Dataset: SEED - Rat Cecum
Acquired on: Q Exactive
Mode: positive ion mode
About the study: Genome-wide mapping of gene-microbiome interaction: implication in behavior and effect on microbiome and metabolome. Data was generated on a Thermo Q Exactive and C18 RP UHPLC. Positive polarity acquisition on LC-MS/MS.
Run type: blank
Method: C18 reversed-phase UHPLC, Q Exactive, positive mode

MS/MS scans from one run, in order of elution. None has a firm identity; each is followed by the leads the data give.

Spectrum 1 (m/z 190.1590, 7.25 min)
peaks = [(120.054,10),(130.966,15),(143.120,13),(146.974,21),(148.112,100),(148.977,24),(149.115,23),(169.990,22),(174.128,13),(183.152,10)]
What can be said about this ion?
Tentative composition C13H20N+. Much of the strong signal is not assigned to this ion.

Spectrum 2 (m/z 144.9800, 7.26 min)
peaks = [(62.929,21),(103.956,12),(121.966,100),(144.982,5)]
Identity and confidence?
Likely inorganic or metal-containing ion. This scan alone may not settle the call. Confidence 0.78.

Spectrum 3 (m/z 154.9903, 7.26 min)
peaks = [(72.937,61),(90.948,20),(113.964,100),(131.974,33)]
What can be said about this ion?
Likely inorganic or metal-containing ion. Confidence 0.80.

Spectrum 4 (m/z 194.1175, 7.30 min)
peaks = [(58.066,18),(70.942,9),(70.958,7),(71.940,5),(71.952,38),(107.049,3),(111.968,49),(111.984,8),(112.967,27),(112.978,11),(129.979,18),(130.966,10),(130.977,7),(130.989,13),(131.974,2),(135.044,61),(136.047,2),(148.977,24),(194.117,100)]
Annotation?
C11H16NO2+; most likely C11H16NO2 as [M]+. No structure assigned. Much of the strong signal is not assigned to this ion.

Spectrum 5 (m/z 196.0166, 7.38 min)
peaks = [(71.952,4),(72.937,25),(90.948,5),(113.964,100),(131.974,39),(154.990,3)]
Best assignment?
Likely inorganic or metal-containing ion. Confidence 0.80.

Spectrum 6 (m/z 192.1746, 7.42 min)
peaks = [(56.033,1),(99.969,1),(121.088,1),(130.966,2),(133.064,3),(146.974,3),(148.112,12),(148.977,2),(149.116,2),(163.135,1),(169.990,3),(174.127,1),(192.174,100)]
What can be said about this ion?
The ion is C13H22N+. This scan alone may not settle the call.

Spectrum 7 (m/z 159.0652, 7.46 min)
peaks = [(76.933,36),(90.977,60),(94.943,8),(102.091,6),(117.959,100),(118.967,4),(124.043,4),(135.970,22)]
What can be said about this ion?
Likely inorganic or metal-containing ion. Confidence 0.80.

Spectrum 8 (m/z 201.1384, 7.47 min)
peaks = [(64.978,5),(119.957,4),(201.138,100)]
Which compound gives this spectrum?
Tentative composition C13H17N2+. This scan alone may not settle the call.
